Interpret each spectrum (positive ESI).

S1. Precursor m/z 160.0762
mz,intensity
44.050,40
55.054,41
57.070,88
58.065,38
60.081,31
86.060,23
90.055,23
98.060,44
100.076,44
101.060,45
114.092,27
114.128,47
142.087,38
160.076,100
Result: The ion is C10H10NO+. This scan alone may not settle the call. CE 50.

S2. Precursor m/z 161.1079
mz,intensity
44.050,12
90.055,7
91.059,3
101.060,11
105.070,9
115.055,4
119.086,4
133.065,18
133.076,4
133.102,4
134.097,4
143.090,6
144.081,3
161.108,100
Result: Ion C10H13N2+, likely [M+H]+ of C10H12N2; structure open. CE 20.

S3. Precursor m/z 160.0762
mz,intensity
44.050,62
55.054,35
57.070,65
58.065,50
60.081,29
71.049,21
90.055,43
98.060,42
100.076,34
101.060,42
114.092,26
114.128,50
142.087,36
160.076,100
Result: The ion is C10H10NO+. This scan alone may not settle the call. CE 50.

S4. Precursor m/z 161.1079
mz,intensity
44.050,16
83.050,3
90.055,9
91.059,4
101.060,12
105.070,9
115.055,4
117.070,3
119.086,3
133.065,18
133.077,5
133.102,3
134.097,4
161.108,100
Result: Best ion formula, uncertain: C10H13N2+. CE 20.

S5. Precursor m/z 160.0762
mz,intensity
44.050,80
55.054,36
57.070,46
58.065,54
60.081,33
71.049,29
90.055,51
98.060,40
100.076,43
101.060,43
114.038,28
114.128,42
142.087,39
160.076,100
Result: The ion is C10H10NO+. This scan alone may not settle the call. CE 50.

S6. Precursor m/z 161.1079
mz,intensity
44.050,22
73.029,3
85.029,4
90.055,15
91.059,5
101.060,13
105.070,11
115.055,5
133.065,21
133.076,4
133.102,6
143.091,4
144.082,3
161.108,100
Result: Best ion formula, uncertain: C10H13N2+. CE 20.

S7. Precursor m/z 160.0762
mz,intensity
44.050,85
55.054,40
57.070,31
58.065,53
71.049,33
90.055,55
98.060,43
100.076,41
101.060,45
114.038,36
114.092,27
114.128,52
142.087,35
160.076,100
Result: The ion is C10H10NO+. This scan alone may not settle the call. CE 50.

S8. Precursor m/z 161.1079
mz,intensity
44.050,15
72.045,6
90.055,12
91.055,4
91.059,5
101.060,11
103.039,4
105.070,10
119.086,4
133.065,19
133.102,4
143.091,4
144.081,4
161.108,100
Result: Ion C10H13N2+, likely [M+H]+ of C10H12N2; structure open. CE 20.

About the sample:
Mass spectrometer: Thermo Orbitrap Exploris 480
Material: feces
Extract: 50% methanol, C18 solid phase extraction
Clinical group: healthy control
Run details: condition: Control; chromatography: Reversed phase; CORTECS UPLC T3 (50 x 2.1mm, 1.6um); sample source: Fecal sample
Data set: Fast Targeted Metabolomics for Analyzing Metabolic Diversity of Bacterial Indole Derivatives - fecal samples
